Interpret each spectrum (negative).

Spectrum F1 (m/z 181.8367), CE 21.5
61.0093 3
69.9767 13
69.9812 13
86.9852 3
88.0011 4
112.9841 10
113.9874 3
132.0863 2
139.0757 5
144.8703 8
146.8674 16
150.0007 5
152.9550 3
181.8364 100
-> Likely inorganic or metal-containing ion. Confidence 0.80. Eluted at 33.4 min.

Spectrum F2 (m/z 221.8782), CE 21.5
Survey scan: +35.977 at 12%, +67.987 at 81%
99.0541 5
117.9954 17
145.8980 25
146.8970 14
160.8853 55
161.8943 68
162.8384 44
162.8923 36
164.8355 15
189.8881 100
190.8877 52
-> Likely inorganic or metal-containing ion. Confidence 0.80. Eluted at 33.5 min.

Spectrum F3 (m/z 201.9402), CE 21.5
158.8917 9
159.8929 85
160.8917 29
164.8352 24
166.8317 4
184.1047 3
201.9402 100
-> Likely inorganic or metal-containing ion. Confidence 0.80. Eluted at 33.5 min.

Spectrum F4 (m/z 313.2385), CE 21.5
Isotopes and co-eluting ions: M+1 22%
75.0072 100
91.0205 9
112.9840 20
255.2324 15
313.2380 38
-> Likely formula C18H34O4 ([M-H]-, ion C18H33O4-). Much of the strong signal is not assigned to this ion. Eluted at 33.4 min.

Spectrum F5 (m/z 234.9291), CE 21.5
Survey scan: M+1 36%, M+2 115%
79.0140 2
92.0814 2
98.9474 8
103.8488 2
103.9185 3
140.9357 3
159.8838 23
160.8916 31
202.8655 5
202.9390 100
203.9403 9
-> Likely inorganic or metal-containing ion. Confidence 0.80. Eluted at 33.4 min.

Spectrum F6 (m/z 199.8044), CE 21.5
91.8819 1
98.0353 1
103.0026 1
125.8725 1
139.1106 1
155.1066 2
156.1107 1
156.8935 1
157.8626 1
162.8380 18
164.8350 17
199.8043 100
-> Likely inorganic or metal-containing ion. Confidence 0.80. Eluted at 33.4 min.

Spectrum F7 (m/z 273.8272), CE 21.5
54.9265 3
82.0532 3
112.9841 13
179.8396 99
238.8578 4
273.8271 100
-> Likely inorganic or metal-containing ion. A better scan would help confirm this. Confidence 0.78. Eluted at 33.4 min.

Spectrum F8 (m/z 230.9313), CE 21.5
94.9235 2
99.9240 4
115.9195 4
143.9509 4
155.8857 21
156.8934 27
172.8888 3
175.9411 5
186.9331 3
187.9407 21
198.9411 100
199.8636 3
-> Likely inorganic or metal-containing ion. Confidence 0.80. Eluted at 33.4 min.

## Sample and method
Source: Solanum lycopersicum
MS platform: Thermo Q Exactive Plus Orbitrap
Study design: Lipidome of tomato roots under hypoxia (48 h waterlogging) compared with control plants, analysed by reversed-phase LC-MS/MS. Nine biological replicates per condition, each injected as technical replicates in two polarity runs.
This injection: extract: isopropanol/chloroform/methanol lipid extraction; material: roots; treatment: control (no waterlogging); method: C30 reversed phase, negative mode; strain: Moneymaker
Dataset: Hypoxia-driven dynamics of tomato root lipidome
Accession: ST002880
